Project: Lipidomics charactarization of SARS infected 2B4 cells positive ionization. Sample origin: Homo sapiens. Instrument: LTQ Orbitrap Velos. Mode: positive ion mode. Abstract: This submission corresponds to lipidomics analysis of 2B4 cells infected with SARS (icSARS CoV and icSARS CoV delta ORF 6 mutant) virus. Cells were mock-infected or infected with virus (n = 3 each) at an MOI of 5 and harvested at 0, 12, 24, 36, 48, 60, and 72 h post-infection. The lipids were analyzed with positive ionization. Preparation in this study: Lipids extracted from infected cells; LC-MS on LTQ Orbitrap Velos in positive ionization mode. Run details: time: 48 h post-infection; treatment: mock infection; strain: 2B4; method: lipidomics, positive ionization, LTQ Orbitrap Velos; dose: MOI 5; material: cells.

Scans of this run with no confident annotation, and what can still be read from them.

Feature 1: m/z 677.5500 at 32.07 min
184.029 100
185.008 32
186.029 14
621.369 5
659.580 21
Likely inorganic or metal-containing ion. A better scan would help confirm this.

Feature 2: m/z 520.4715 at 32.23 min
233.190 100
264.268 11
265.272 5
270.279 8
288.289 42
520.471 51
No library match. Candidate ion formulas, none certain: C33H62NO3+ (86% of fragment height). Top candidate: [M+H]+ of C33H61NO3. Under C33H62NO3+: fragments: 288.289 C17H38NO2+, 270.279 C17H36NO+, 264.268 C18H34N+, 233.190 C16H25O+.

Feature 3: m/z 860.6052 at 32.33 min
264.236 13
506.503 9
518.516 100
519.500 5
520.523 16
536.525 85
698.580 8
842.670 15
The ion is C46H86NO13+. A better scan would help confirm this.

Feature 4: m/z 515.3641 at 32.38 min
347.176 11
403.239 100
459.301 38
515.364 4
Tentatively Irgafos 38, CCOP(Oc1c(C)cc(C(C)(C)C)cc1C(C)(C)C)Oc1c(C)cc(C(C)(C)C)cc1C(C)(C)C or a related isomer (C32H51O3P, [M+H]+).
Assigned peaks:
  515.364 = C32H52O3P+ (precursor)
  459.301 = C28H44O3P+ loss of C4H8
  403.239 = C24H36O3P+
  347.176 = C20H28O3P+
Ranked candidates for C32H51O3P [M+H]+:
  Irgafos 38, CCOP(Oc1c(C)cc(C(C)(C)C)cc1C(C)(C)C)Oc1c(C)cc(C(C)(C)C)cc1C(C)(C)C 21%
  CCCCOP(Oc1ccc(C(C)(C)C)cc1C(C)(C)C)Oc1ccc(C(C)(C)C)cc1C(C)(C)C (in silico) 7%
  tert-butyl bis(2,4-ditert-butylphenyl) phosphite, CC(C)(C)OP(Oc1ccc(C(C)(C)C)cc1C(C)(C)C)Oc1ccc(C(C)(C)C)cc1C(C)(C)C 7%
  not listed 65%

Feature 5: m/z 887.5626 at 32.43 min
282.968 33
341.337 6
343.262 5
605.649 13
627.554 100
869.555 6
C45H85NaO13P+; most likely C45H85O13P as [M+Na]+. No structure assigned. Class: Glycerophospholipids. A better scan would help confirm this.
Assigned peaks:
  627.554 = C38H75O6+
  343.262 = C23H35O2+

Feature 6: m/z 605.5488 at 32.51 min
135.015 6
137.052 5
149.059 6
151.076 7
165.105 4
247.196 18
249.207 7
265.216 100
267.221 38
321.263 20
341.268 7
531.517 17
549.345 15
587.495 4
The ion is C39H73O4+. A better scan would help confirm this.

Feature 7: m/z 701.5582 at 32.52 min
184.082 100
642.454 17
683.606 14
Tentative composition C39H78N2O6P+. A better scan would help confirm this.

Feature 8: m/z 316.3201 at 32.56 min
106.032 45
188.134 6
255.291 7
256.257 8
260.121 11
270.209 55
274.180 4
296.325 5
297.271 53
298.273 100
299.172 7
Tentative composition C19H42NO2+. A better scan would help confirm this.

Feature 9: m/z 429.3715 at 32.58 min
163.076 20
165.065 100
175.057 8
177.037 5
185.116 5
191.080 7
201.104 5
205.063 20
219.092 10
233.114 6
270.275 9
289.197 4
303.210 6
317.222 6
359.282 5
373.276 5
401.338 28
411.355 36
Tentative composition C29H49O2+. A better scan would help confirm this.

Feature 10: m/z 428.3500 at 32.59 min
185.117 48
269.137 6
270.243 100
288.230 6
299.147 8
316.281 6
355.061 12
Tentative composition C28H46NO2+. A better scan would help confirm this.
Assigned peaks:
  270.243 = C16H32NO2+

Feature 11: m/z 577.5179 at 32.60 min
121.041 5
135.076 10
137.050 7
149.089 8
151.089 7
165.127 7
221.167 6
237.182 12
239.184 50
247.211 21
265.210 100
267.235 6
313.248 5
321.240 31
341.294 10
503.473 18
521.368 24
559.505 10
Tentative composition C37H69O4+.

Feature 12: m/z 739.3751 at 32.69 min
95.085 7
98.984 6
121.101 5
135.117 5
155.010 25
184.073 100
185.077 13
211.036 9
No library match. No formula scored well. Low-mass fragments fit 121.101 C9H13+, 95.085 C7H11+.

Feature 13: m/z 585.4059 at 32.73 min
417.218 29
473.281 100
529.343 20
Tentative composition C36H58O4P+. Class: Benzene and substituted derivatives.
Assigned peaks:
  529.343 = C32H50O4P+ loss of C4H8
  473.281 = C28H42O4P+
  417.218 = C24H34O4P+

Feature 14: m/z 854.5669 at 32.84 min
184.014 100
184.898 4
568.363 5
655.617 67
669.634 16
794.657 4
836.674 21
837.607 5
Tentative composition C50H81NO8P+. A better scan would help confirm this.

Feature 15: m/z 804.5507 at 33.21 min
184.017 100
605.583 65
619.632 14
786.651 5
Tentative composition C46H79NO8P+. A better scan would help confirm this.

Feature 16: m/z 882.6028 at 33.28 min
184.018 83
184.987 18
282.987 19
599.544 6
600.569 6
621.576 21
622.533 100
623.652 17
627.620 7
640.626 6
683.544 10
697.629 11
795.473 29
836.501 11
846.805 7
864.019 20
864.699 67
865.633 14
Tentative composition C52H85NO8P+. A better scan would help confirm this.

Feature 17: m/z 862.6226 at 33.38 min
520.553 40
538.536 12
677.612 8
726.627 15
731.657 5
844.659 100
Tentative composition C46H88NO13+. A better scan would help confirm this. Much of the strong signal is not assigned to this ion.

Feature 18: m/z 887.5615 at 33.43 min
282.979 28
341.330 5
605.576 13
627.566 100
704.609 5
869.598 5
C45H85NaO13P+; most likely C45H85O13P as [M+Na]+. No structure assigned. Class: Glycerophospholipids. A better scan would help confirm this.
Assigned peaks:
  627.566 = C40H76NaO3+

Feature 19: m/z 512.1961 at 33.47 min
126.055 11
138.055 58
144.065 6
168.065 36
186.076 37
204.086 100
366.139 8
Tentatively globo-H, CC(=O)NC1C(O)OC(CO)C(O)C1OC1OC(CO)C(O)C(O)C1OC1OC(C)C(O)C(O)C1O or a related isomer (C20H35NO15, [M+H-H2O]+). Class: Organooxygen compounds.
Assigned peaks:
  366.139 = C14H24NO10+
  204.086 = C8H14NO5+
  186.076 = C8H12NO4+
  168.065 = C8H10NO3+
  144.065 = C6H10NO3+
  138.055 = C7H8NO2+
  126.055 = C6H8NO2+
Ranked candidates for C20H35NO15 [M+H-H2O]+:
  globo-H, CC(=O)NC1C(O)OC(CO)C(O)C1OC1OC(CO)C(O)C(O)C1OC1OC(C)C(O)C(O)C1O 27%
  Glycan Le-X Trisaccharide, CC(=O)NC1C(O)OC(CO)C(OC2OC(CO)C(O)C(O)C2O)C1OC1OC(C)C(O)C(O)C1O 8%
  Glycan Le-A Trisaccharide, CC(=O)NC1C(O)OC(CO)C(OC2OC(C)C(O)C(O)C2O)C1OC1OC(CO)C(O)C(O)C1O 6%
  not listed 59%

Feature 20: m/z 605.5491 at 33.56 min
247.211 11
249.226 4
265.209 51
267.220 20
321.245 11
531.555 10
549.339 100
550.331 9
The ion is C39H73O4+. A better scan would help confirm this. Much of the strong signal is not assigned to this ion.

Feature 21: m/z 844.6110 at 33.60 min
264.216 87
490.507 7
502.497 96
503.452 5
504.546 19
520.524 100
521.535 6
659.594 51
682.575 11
The ion is C46H86NO12+. A better scan would help confirm this.
Assigned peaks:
  682.575 = C44H76NO4+
  659.594 = C43H79O4+
  502.497 = C34H64NO+
  264.216 = C13H30NO4+

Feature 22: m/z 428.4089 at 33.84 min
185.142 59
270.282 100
Tentative composition C26H54NO3+.

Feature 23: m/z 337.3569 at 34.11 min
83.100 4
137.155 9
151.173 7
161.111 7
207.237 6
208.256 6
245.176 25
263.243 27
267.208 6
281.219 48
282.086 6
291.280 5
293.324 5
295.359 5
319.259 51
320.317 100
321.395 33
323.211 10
Tentative composition C22H45N2+. Much of the strong signal is not assigned to this ion.

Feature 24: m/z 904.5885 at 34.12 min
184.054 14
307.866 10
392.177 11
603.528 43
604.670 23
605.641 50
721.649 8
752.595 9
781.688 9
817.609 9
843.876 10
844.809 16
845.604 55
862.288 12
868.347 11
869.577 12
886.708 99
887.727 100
Tentative composition C47H87NO13P+. A better scan would help confirm this.

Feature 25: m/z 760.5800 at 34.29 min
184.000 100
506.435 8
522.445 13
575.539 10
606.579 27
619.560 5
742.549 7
Probably PC 34:1, C42H83NO8P, as [M]+. A better scan would help confirm this.
Assigned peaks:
  606.579 = C39H76NO3+
  575.539 = C38H71O3+
  506.435 = C28H61NO4P+
  184.000 = C3H7NO6P+
